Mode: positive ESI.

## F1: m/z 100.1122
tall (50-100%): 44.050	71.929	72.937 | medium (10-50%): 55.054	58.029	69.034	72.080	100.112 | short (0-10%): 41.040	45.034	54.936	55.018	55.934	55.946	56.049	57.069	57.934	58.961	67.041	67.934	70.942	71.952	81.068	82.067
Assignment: C6H14N+; most likely C6H13N as [M+H]+. No structure assigned. Much of the strong signal is not assigned to this ion.

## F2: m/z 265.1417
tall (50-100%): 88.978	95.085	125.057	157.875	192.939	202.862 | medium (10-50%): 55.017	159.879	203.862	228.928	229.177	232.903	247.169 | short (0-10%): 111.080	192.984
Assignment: Small ions: 95.085 C7H11+, 55.017 C3H3O+.

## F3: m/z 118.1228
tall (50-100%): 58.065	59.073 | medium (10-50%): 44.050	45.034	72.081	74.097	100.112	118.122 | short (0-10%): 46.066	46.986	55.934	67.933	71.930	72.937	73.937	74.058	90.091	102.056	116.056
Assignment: [M+H]+ of C6H15NO, probably N,N-Diethylethanolamine, CCN(CC)CCO. Likely class: Organonitrogen compounds. Confidence 0.80.
Annotated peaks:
44.050 C2H6N+
45.034 C2H5O+
58.065 C3H8N+
72.081 C4H10N+
74.097 C4H12N+
100.112 C6H14N+
118.122 C6H16NO+ precursor
Structure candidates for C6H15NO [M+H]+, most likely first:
N,N-Diethylethanolamine, CCN(CC)CCO, p=80%
other, p=20%

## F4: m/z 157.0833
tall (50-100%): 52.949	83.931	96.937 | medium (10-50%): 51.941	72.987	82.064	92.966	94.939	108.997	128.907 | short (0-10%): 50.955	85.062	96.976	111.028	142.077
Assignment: Likely inorganic or metal-containing ion. Confidence 0.80.

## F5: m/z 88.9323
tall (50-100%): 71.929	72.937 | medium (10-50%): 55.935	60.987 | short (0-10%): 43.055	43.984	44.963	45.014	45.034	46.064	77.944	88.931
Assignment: Likely inorganic or metal-containing ion. Confidence 0.80.

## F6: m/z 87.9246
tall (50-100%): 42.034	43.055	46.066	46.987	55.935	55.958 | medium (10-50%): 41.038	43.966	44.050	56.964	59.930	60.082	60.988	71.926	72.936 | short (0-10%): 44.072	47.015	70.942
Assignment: Losses from the precursor: CO to 59.930.

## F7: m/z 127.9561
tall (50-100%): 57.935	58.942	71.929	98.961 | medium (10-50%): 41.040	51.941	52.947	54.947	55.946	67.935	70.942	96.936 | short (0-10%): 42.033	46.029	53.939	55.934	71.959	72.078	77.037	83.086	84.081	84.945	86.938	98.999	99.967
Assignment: Likely inorganic or metal-containing ion. Confidence 0.80.

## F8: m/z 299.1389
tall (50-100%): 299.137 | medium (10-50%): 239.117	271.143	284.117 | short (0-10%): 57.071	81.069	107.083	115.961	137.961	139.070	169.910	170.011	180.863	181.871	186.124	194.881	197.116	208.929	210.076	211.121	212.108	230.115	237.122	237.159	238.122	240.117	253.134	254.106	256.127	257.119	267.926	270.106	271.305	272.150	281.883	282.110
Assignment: C17H19N2O3+; most likely C17H18N2O3 as [M+H]+. No structure assigned. Confidence 0.83.
Annotated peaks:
81.069 C6H9+
212.108 C14H14NO+
238.122 C16H16NO+
239.117 C15H15N2O+
253.134 C16H17N2O+
271.143 C16H19N2O2+
282.110 C17H16NO3+
284.117 C16H16N2O3+•
299.137 C17H19N2O3+ precursor

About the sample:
Sample origin: Homo sapiens
Mass spectrometer: 6545 Q-TOF LC/MS
Project: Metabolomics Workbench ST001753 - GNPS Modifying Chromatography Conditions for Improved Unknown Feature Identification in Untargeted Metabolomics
